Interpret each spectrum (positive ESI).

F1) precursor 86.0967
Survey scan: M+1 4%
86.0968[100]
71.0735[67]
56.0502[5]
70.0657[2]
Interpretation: Ion formula probably C5H12N+. (p = 0.84). RT = 67 s CE 35.
Peaks:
  56.0502 C3H6N+
  86.0968 C5H12N+ precursor
Chance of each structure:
  0.17 n,n,n-trimethylethenaminium, C=C[N+](C)(C)C as [M]+
  0.07 diethyl(methanidylidene)azanium, [CH-]=[N+](CC)CC as [M+H]+
  0.03 N-ethenyl-N-methylethanamine, C=CN(C)CC as [M+H]+
  0.73 something else

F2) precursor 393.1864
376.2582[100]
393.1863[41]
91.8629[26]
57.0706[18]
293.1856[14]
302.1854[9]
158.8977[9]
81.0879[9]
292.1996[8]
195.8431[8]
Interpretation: Ion formula C16H34KO8+; adduct and structure open. This ion alone may not settle the call. The spectrum may be mixed. RT = 81 s CE 35.

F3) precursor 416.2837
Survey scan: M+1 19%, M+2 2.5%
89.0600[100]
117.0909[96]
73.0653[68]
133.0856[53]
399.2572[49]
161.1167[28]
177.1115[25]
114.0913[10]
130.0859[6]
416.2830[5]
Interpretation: Likely 3,6,9,12,15,18,21,24-octaoxahexacosan-1-ol, CCOCCOCCOCCOCCOCCOCCOCCOCCO (C18H38O9, [M+NH4]+). (p = 0.73). RT = 78 s CE 35.
Peaks:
  73.0653 C4H9O+
  89.0600 C4H9O2+
  117.0909 C6H13O2+
  133.0856 C6H13O3+
  161.1167 C8H17O3+
  177.1115 C8H17O4+
  416.2830 C18H42NO9+ precursor
Chance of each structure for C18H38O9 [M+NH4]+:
  0.73 3,6,9,12,15,18,21,24-octaoxahexacosan-1-ol, CCOCCOCCOCCOCCOCCOCCOCCOCCO
  0.27 something else

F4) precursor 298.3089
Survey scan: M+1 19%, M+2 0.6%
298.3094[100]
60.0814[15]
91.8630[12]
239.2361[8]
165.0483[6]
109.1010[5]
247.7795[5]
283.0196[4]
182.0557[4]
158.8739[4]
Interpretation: Ion formula probably C19H40NO+. RT = 62 s CE 35.

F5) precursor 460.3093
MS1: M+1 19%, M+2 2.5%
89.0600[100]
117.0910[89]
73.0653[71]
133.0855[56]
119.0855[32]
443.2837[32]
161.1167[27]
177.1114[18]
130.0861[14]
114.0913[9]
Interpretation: Likely PEG-10EO, CCOCCOCCOCCOCCOCCOCCOCCOCCOCCO (C20H42O10, [M+NH4]+). (p = 0.72). RT = 66 s CE 35.
Peaks:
  73.0653 C4H9O+
  89.0600 C4H9O2+
  117.0910 C6H13O2+
  119.0855 C9H11+
  133.0855 C6H13O3+
  161.1167 C8H17O3+
  177.1114 C8H17O4+
  443.2837 C20H43O10+
Chance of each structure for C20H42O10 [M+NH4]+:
  0.72 PEG-10EO, CCOCCOCCOCCOCCOCCOCCOCCOCCOCCO
  0.28 something else

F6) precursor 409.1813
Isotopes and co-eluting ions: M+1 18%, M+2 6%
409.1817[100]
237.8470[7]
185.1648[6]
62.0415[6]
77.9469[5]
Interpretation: Ion formula C16H34KO9+; adduct and structure open. This ion alone may not settle the call. RT = 83 s CE 35.

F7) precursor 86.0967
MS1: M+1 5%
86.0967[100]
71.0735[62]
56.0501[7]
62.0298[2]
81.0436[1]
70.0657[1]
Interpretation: Ion formula probably C5H12N+. (p = 0.84). RT = 80 s CE 35.
Peaks:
  56.0501 C3H6N+
  86.0967 C5H12N+ precursor
Chance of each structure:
  0.17 n,n,n-trimethylethenaminium, C=C[N+](C)(C)C as [M]+
  0.07 diethyl(methanidylidene)azanium, [CH-]=[N+](CC)CC as [M+H]+
  0.03 N-ethenyl-N-methylethanamine, C=CN(C)CC as [M+H]+
  0.73 something else

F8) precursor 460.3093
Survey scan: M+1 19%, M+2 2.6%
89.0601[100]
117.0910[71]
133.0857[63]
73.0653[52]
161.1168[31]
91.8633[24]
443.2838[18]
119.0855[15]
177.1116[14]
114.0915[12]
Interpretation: Likely PEG-10EO, CCOCCOCCOCCOCCOCCOCCOCCOCCOCCO (C20H42O10, [M+NH4]+). (p = 0.71). RT = 87 s CE 35.
Peaks:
  73.0653 C4H9O+
  89.0601 C4H9O2+
  117.0910 C6H13O2+
  119.0855 C9H11+
  133.0857 C6H13O3+
  161.1168 C8H17O3+
  177.1116 C8H17O4+
  443.2838 C20H43O10+
Chance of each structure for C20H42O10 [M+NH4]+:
  0.71 PEG-10EO, CCOCCOCCOCCOCCOCCOCCOCCOCCOCCO
  0.29 something else

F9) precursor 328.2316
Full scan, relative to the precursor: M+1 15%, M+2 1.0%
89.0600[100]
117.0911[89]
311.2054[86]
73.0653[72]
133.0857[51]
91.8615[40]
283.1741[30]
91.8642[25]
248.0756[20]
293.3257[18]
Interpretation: Ion formula probably C14H34NO7+. (p = 0.65). RT = 73 s CE 35.
Peaks:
  73.0653 C4H9O+
  89.0600 C4H9O2+
  117.0911 C6H13O2+
  133.0857 C6H13O3+
  283.1741 C12H27O7+
  311.2054 C14H31O7+

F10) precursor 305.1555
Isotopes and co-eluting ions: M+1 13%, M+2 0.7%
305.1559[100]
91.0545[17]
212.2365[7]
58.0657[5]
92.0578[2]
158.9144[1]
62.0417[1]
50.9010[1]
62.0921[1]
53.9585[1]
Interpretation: Likely Hexaethylene glycol, OCCOCCOCCOCCOCCOCCO (C12H26O7, [M+Na]+). This ion alone may not settle the call. (p = 0.86). RT = 82 s CE 35.
Peaks:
  91.0545 C7H7+
  305.1559 C12H26NaO7+ precursor

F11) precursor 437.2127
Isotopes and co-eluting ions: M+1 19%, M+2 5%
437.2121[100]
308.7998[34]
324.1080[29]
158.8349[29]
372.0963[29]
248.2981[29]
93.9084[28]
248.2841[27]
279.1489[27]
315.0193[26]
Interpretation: Ion formula C18H38KO9+; adduct and structure open. This ion alone may not settle the call. Some main peaks are unassigned, so the spectrum may be mixed. RT = 66 s CE 35.

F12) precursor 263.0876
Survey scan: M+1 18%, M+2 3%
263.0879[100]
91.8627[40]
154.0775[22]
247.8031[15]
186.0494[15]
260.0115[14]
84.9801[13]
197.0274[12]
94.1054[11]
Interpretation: Ion formula probably C18H15S+. A better scan would help confirm this. RT = 19 s CE 35.

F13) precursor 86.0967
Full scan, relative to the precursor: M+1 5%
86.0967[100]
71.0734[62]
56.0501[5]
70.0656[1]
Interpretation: Ion formula probably C5H12N+. (p = 0.84). RT = 35 s CE 35.
Peaks:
  56.0501 C3H6N+
  86.0967 C5H12N+ precursor
Chance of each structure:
  0.17 n,n,n-trimethylethenaminium, C=C[N+](C)(C)C as [M]+
  0.07 diethyl(methanidylidene)azanium, [CH-]=[N+](CC)CC as [M+H]+
  0.03 N-ethenyl-N-methylethanamine, C=CN(C)CC as [M+H]+
  0.73 something else

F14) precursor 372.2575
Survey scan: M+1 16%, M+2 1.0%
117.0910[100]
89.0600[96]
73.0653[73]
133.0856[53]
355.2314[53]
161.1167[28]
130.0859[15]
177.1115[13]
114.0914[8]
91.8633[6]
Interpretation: Likely CCOCCOCCOCCOCCOCCOCCOCCO (C16H34O8, [M+NH4]+). (p = 0.72). RT = 54 s CE 35.
Peaks:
  73.0653 C4H9O+
  89.0600 C4H9O2+
  117.0910 C6H13O2+
  133.0856 C6H13O3+
  161.1167 C8H17O3+
  177.1115 C8H17O4+
  355.2314 C16H35O8+
Chance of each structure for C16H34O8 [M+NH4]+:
  0.72 CCOCCOCCOCCOCCOCCOCCOCCO
  0.28 something else

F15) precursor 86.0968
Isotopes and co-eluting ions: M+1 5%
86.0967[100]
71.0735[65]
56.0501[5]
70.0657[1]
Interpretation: Ion formula probably C5H12N+. (p = 0.84). RT = 24 s CE 35.
Peaks:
  56.0501 C3H6N+
  86.0967 C5H12N+ precursor
Chance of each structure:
  0.17 n,n,n-trimethylethenaminium, C=C[N+](C)(C)C as [M]+
  0.07 diethyl(methanidylidene)azanium, [CH-]=[N+](CC)CC as [M+H]+
  0.03 N-ethenyl-N-methylethanamine, C=CN(C)CC as [M+H]+
  0.73 something else

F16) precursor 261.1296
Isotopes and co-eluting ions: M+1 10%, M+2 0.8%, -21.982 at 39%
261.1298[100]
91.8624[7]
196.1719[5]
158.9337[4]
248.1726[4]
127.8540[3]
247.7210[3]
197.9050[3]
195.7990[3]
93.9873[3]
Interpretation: Ion formula C10H22NaO6+; adduct and structure open. This ion alone may not settle the call. RT = 80 s CE 35.

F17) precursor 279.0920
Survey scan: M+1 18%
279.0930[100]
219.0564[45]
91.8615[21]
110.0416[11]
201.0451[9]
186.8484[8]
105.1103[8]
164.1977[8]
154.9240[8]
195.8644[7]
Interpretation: Ion formula C18H16OP+; adduct and structure open. A better scan would help confirm this. RT = 80 s CE 35.

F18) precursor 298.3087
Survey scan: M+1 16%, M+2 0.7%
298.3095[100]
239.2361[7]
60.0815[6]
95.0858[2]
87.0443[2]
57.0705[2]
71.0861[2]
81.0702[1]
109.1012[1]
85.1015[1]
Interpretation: Ion C19H40NO+, likely [M]+ of C19H40NO; structure open. (p = 0.76). RT = 41 s CE 35.
Peaks:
  57.0705 C4H9+
  60.0815 C3H10N+
  71.0861 C5H11+
  81.0702 C6H9+
  85.1015 C6H13+
  95.0858 C7H11+
  109.1012 C8H13+
  239.2361 C16H31O+
  298.3095 C19H40NO+ precursor
Chance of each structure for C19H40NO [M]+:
  0.15 CCCCCCCCCCCCC(=O)CCC[N+](C)(C)C (in silico)
  0.05 trimethyl(5-oxohexadecyl)azanium, CCCCCCCCCCCC(=O)CCCC[N+](C)(C)C
  0.80 something else

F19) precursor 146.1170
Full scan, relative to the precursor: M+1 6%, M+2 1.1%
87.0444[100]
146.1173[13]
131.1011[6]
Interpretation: Tentatively Acetylcholine, CC(=O)OCC[N+](C)(C)C (C7H16NO2, [M]+). A better scan would help confirm this. (p = 0.66). RT = 39 s CE 35.
Peaks:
  87.0444 C4H7O2+
  146.1173 C7H16NO2+ precursor
Chance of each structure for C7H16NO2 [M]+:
  0.66 Acetylcholine, CC(=O)OCC[N+](C)(C)C
  0.05 Deoxycarnitine, C[N+](C)(C)CCCC(=O)O
  0.29 something else

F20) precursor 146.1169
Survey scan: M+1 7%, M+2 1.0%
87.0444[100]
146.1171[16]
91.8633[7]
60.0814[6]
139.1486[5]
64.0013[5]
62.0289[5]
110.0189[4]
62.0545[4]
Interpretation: Tentatively Acetylcholine, CC(=O)OCC[N+](C)(C)C (C7H16NO2, [M]+). A better scan would help confirm this. (p = 0.66). RT = 13 s CE 35.
Peaks:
  60.0814 C3H10N+
  87.0444 C4H7O2+
  146.1171 C7H16NO2+ precursor
Chance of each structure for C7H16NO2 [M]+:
  0.66 Acetylcholine, CC(=O)OCC[N+](C)(C)C
  0.05 Deoxycarnitine, C[N+](C)(C)CCCC(=O)O
  0.29 something else

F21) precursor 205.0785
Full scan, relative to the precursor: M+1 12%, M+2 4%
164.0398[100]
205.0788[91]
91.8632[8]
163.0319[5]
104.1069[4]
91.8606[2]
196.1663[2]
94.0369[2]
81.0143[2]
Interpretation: Ion C11H13N2S+, likely [M+H]+ of C11H12N2S; structure open. A better scan would help confirm this. (p = 0.72). RT = 43 s CE 35.
Peaks:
  163.0319 C8H7N2S+
  164.0398 C8H8N2S+•
  205.0788 C11H13N2S+ precursor
Chance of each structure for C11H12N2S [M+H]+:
  0.19 1-methyl-2-prop-2-enylsulfanylbenzimidazole, C=CCSc1nc2ccccc2n1C
  0.81 something else

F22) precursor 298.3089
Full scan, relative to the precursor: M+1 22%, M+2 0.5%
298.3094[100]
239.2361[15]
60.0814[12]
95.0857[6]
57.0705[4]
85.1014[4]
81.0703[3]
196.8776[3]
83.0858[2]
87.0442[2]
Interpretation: Ion C19H40NO+, likely [M]+ of C19H40NO; structure open. (p = 0.74). RT = 14 s CE 35.
Peaks:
  57.0705 C4H9+
  60.0814 C3H10N+
  81.0703 C6H9+
  83.0858 C6H11+
  85.1014 C6H13+
  95.0857 C7H11+
  239.2361 C16H31O+
  298.3094 C19H40NO+ precursor
Chance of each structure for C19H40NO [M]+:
  0.15 CCCCCCCCCCCCC(=O)CCC[N+](C)(C)C (in silico)
  0.05 trimethyl(5-oxohexadecyl)azanium, CCCCCCCCCCCC(=O)CCCC[N+](C)(C)C
  0.80 something else

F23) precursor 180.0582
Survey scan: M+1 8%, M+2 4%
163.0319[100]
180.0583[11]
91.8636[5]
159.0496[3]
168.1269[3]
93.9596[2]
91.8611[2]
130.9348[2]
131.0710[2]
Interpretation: Ion C8H10N3S+, likely [M+H]+ of C8H9N3S; structure open. (p = 0.85). RT = 80 s CE 35.
Peaks:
  163.0319 C8H7N2S+
  180.0583 C8H10N3S+ precursor

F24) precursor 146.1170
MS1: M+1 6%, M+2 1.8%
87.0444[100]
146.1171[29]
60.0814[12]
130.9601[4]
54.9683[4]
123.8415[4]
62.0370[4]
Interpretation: [M]+ of C7H16NO2; a weak lead is Acetylcholine, CC(=O)OCC[N+](C)(C)C or something close to it. (p = 0.60). RT = 61 s CE 35.
Peaks:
  60.0814 C3H10N+
  87.0444 C4H7O2+
  146.1171 C7H16NO2+ precursor
Chance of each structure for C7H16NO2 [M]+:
  0.39 Acetylcholine, CC(=O)OCC[N+](C)(C)C
  0.61 something else

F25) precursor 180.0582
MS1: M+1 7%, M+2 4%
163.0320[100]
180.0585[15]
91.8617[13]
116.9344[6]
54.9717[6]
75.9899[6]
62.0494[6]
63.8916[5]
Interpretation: Ion C8H10N3S+, likely [M+H]+ of C8H9N3S; structure open. A better scan would help confirm this. (p = 0.72). RT = 65 s CE 35.
Peaks:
  163.0320 C8H7N2S+
  180.0585 C8H10N3S+ precursor

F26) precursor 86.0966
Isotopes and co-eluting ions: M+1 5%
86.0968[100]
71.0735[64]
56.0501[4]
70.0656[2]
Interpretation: Ion formula probably C5H12N+. (p = 0.84). RT = 1 s CE 35.
Peaks:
  56.0501 C3H6N+
  86.0968 C5H12N+ precursor
Chance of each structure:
  0.17 n,n,n-trimethylethenaminium, C=C[N+](C)(C)C as [M]+
  0.07 diethyl(methanidylidene)azanium, [CH-]=[N+](CC)CC as [M+H]+
  0.03 N-ethenyl-N-methylethanamine, C=CN(C)CC as [M+H]+
  0.73 something else

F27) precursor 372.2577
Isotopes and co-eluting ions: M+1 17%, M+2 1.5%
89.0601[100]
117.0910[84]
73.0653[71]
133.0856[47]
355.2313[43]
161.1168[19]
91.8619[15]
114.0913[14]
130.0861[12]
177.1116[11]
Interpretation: Likely CCOCCOCCOCCOCCOCCOCCOCCO (C16H34O8, [M+NH4]+). Likely class: Organooxygen compounds. (p = 0.71). RT = 78 s CE 35.
Peaks:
  73.0653 C4H9O+
  89.0601 C4H9O2+
  117.0910 C6H13O2+
  133.0856 C6H13O3+
  161.1168 C8H17O3+
  177.1116 C8H17O4+
Chance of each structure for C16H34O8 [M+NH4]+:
  0.71 CCOCCOCCOCCOCCOCCOCCOCCO
  0.29 something else

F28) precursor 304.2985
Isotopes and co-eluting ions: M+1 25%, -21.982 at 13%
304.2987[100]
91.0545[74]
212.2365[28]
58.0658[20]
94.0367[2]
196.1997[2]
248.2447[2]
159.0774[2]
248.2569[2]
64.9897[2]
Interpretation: [M]+ of C21H38N; a weak lead is Benzododecinium, CCCCCCCCCCCC[N+](C)(C)Cc1ccccc1 or something close to it. This spectrum alone may not be enough to confirm it. (p = 0.60). RT = 85 s CE 35.
Peaks:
  58.0658 C3H8N+
  91.0545 C7H7+
  212.2365 C14H30N+
  304.2987 C21H38N+ precursor
Chance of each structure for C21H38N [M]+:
  0.60 Benzododecinium, CCCCCCCCCCCC[N+](C)(C)Cc1ccccc1
  0.40 something else

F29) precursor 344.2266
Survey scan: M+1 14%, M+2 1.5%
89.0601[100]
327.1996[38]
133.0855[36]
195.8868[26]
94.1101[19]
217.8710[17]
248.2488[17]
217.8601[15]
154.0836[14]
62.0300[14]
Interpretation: Tentatively heptaethylene glycol, OCCOCCOCCOCCOCCOCCOCCO (C14H30O8, [M+NH4]+). RT = 8 s CE 35.

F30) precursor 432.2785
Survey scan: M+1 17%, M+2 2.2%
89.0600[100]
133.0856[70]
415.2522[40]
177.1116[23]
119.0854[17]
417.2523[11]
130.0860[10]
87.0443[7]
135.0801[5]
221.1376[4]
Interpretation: Likely Nonaethylene glycol, OCCOCCOCCOCCOCCOCCOCCOCCOCCO (C18H38O10, [M+NH4]+). Likely class: Organooxygen compounds. (p = 0.85). RT = 84 s CE 35.
Peaks:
  87.0443 C4H7O2+
  89.0600 C4H9O2+
  119.0854 C9H11+
  133.0856 C6H13O3+
  135.0801 C9H11O+
  177.1116 C8H17O4+
  221.1376 C10H21O5+
Chance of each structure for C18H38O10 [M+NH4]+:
  0.85 Nonaethylene glycol, OCCOCCOCCOCCOCCOCCOCCOCCOCCO
  0.15 something else

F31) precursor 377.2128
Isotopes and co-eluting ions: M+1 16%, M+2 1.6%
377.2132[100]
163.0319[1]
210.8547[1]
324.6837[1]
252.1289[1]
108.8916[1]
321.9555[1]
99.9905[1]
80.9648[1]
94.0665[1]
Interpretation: Ion formula C16H34NaO8+; adduct and structure open. This ion alone may not settle the call. RT = 64 s CE 35.

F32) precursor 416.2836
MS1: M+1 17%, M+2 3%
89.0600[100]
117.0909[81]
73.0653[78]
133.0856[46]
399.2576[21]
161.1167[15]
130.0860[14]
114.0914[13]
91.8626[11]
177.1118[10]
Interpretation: Likely 3,6,9,12,15,18,21,24-octaoxahexacosan-1-ol, CCOCCOCCOCCOCCOCCOCCOCCOCCO (C18H38O9, [M+NH4]+). Likely class: Organooxygen compounds. (p = 0.72). RT = 56 s CE 35.
Peaks:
  73.0653 C4H9O+
  89.0600 C4H9O2+
  117.0909 C6H13O2+
  133.0856 C6H13O3+
  161.1167 C8H17O3+
  177.1118 C8H17O4+
  399.2576 C18H39O9+
Chance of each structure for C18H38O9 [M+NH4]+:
  0.72 3,6,9,12,15,18,21,24-octaoxahexacosan-1-ol, CCOCCOCCOCCOCCOCCOCCOCCOCCO
  0.28 something else

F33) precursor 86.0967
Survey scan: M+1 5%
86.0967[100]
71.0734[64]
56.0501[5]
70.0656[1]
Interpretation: Ion formula probably C5H12N+. (p = 0.84). RT = 56 s CE 35.
Peaks:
  56.0501 C3H6N+
  86.0967 C5H12N+ precursor
Chance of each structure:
  0.17 n,n,n-trimethylethenaminium, C=C[N+](C)(C)C as [M]+
  0.07 diethyl(methanidylidene)azanium, [CH-]=[N+](CC)CC as [M+H]+
  0.03 N-ethenyl-N-methylethanamine, C=CN(C)CC as [M+H]+
  0.73 something else

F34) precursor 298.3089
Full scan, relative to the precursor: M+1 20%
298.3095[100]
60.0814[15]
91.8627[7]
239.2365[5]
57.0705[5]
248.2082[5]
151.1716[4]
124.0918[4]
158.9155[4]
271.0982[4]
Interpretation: Ion formula probably C19H40NO+. RT = 73 s CE 35.

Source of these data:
Mass spectrometer: Thermo Q Exactive Orbitrap
Sample: run type: pooled QC; material: Eye tissue; chromatography: HILIC; Thermo Accucore Amide HILIC (150 x 2.1mm, 2.6um)
Data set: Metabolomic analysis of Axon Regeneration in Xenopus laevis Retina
